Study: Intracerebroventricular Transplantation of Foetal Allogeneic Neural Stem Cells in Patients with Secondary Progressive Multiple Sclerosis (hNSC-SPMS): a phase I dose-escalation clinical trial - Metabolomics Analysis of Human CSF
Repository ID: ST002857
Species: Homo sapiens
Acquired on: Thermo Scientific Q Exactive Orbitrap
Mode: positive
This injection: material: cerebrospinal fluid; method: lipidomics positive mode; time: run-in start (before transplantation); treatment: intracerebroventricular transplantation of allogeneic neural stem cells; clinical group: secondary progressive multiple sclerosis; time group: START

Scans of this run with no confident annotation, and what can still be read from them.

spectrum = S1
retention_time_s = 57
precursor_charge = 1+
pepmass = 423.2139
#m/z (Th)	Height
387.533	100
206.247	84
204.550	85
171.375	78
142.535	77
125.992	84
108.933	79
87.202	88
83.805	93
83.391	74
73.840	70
Ion formula probably C24H32NaO5+. This ion alone may not settle the call. Much of the strong signal is not assigned to this ion.

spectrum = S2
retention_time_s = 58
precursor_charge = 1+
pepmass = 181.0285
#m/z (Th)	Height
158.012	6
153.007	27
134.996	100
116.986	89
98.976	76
Probably not a sample metabolite as such: calcium adduct ion, CaC6H9N2O2+. Estimated probability 0.89.

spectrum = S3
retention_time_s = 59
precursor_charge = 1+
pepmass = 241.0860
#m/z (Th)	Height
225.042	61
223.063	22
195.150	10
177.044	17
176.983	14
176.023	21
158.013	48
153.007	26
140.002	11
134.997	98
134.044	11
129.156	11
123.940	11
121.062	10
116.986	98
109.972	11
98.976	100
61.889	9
Probably not a sample metabolite as such: calcium adduct ion, CaC9H17N2O3+. Estimated probability 0.76. The spectrum may be mixed.

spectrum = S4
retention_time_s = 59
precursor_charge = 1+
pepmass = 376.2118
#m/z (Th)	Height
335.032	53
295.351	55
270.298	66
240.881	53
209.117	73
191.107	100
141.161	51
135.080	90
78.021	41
[M+NH4]+ of C21H26O5, probably Bisphenol A (2,3-dihydroxypropyl) glycidyl ether, CC(C)(c1ccc(OCC(O)CO)cc1)c1ccc(OCC2CO2)cc1. Much of the strong signal is not assigned to this ion.

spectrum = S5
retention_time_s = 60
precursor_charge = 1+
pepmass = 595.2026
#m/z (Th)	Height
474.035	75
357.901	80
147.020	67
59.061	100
Ion formula probably C28H28N8NaO6+. Estimated probability 0.51.
Peak assignments: m/z 59.061 C2H7N2+

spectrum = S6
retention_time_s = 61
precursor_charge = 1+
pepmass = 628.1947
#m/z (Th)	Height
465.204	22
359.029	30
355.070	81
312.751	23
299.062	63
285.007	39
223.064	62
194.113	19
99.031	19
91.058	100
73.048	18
Likely siloxane background ion. Estimated probability 0.95.

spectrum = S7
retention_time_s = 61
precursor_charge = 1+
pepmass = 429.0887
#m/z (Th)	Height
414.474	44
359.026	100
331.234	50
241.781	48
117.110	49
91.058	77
Likely siloxane background ion. This scan alone may not settle the call. Estimated probability 0.93.

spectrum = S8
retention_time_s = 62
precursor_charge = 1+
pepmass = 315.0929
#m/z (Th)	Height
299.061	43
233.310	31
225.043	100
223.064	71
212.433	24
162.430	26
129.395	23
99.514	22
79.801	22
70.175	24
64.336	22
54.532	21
Likely siloxane background ion. Estimated probability 0.95.

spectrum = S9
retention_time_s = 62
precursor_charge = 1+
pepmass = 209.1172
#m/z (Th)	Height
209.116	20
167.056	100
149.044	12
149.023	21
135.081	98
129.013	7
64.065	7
Ion formula C12H17O3+; adduct and structure open. Possibly formed in the source. Much of the strong signal is not assigned to this ion. The spectrum may be mixed.

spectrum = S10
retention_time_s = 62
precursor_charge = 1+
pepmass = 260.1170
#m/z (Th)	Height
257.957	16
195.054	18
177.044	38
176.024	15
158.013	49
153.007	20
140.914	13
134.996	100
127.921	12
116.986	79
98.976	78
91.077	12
Probably not a sample metabolite as such: calcium adduct ion, CaC10H22NO4+. Estimated probability 0.93.

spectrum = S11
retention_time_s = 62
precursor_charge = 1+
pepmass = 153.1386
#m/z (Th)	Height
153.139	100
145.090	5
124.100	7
Ion formula C9H17N2+; adduct and structure open. This scan alone may not settle the call. Estimated probability 0.97.

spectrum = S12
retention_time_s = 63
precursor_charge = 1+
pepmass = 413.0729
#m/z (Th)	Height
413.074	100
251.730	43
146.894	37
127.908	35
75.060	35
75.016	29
Likely inorganic or metal-containing ion. Estimated probability 0.65.

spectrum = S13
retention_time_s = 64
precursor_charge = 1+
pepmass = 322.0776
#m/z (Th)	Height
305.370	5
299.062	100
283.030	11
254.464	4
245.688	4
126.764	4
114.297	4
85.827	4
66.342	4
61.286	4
Likely siloxane background ion. This scan alone may not settle the call. Estimated probability 0.93.

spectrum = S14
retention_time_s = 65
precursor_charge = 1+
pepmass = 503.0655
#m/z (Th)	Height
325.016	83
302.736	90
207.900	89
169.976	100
Likely inorganic or metal-containing ion. Estimated probability 0.65.

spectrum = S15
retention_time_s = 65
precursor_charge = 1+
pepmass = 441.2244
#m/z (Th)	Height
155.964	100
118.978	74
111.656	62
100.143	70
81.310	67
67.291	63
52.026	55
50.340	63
Ion formula probably C24H34NaO6+. This ion alone may not settle the call. Much of the strong signal is not assigned to this ion.

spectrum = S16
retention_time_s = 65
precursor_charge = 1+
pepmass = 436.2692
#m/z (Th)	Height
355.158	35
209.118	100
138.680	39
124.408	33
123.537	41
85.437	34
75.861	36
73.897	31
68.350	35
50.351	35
Ion formula probably C24H38NO6+. Much of the strong signal is not assigned to this ion.

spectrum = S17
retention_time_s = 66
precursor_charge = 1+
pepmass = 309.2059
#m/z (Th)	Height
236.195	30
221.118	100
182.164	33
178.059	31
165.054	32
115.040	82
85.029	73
Ion formula probably C18H29O4+. Estimated probability 0.82.
Peak assignments: m/z 85.029 C4H5O2+ | m/z 115.040 C5H7O3+ | m/z 165.054 C9H9O3+ | m/z 221.118 C13H17O3+ (loss of C5H12O)
Candidates for C18H28O4 [M+H]+, with the chance of each: 5-O-Methylembelin, CCCCCCCCCCCC1=C(O)C(=O)C=C(OC)C1=O 17% | other 83%

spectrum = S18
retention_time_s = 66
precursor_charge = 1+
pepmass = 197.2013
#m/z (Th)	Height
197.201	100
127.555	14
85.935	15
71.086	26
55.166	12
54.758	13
Ion formula C12H25N2+; adduct and structure open. This scan alone may not settle the call.

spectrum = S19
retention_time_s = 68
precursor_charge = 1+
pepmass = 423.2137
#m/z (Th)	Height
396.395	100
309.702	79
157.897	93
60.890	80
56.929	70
Ion formula probably C24H32NaO5+. This ion alone may not settle the call. Much of the strong signal is not assigned to this ion.

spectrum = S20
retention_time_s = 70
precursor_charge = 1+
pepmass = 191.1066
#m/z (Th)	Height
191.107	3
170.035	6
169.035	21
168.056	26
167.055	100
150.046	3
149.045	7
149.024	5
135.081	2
Ion formula C12H15O2+; adduct and structure open. Possibly formed in the source. Much of the strong signal is not assigned to this ion. The spectrum may be mixed.

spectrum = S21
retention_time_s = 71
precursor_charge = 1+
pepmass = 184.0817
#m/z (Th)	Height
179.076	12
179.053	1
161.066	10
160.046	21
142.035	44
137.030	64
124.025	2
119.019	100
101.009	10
Probably not a sample metabolite as such: magnesium adduct ion, MgC7H14NO3+. Estimated probability 0.67.

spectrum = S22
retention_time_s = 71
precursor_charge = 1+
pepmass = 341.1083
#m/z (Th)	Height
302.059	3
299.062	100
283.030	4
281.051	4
Likely siloxane background ion. Estimated probability 0.95.

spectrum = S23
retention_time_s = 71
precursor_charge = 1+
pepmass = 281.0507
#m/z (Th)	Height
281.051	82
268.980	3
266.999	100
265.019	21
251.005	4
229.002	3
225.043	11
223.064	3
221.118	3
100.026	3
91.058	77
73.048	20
Likely siloxane background ion. Estimated probability 0.95.

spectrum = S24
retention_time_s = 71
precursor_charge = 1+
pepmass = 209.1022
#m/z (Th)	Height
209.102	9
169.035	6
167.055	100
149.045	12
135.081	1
Ion formula probably C8H17O6+. Estimated probability 0.56.
Peak assignments: m/z 149.045 C5H9O5+ (loss of C3H8O) | m/z 167.055 C5H11O6+ (loss of C3H6) | m/z 209.102 C8H17O6+ precursor
Candidates for C8H16O6 [M+H]+, with the chance of each: propan-2-yl (2S,3R,4R)-2,3,4,5-tetrahydroxypentanoate, CC(C)OC(=O)C(O)C(O)C(O)CO 19% | other 81%

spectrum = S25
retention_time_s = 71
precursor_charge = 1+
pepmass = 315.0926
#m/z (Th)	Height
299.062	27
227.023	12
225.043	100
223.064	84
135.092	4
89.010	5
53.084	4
Likely siloxane background ion. Estimated probability 0.95.
